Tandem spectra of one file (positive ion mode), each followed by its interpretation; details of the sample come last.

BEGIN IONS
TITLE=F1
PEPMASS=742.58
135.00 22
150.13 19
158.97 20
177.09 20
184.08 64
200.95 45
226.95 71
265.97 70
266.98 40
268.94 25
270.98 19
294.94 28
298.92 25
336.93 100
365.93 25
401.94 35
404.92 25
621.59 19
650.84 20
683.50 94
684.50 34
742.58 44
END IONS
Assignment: Best ion formula, uncertain: C42H81NO7P+. This ion alone may not settle the call. Elutes at 723 s.

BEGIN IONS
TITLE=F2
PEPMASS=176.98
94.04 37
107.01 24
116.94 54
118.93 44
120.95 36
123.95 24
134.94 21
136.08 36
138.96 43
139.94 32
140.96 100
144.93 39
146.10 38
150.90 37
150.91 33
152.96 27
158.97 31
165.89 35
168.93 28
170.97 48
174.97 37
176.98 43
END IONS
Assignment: Likely inorganic or metal-containing ion. Confidence 0.65. Elutes at 816 s.

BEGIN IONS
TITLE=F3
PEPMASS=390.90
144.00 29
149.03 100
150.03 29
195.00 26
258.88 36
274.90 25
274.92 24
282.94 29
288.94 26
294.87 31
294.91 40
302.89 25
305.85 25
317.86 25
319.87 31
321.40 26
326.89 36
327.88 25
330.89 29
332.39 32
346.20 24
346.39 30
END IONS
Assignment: Likely inorganic or metal-containing ion. Confidence 0.65. Elutes at 817 s.

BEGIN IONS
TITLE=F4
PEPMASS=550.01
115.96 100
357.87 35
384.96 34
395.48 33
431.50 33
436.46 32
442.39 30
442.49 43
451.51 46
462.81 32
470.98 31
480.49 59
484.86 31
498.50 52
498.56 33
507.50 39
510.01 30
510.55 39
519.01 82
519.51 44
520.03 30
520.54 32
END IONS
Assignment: Likely inorganic or metal-containing ion. Confidence 0.65. Elutes at 819 s.

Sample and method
Source: Homo sapiens
Mass spectrometer: maXis
Sample: clinical group: cystic fibrosis; material: sputum; extract: ethyl acetate then methanol; method: Bruker maXis qTOF, positive mode, LC-MS/MS
Title: CF Sputum Samples Exacerbation Longitudinal
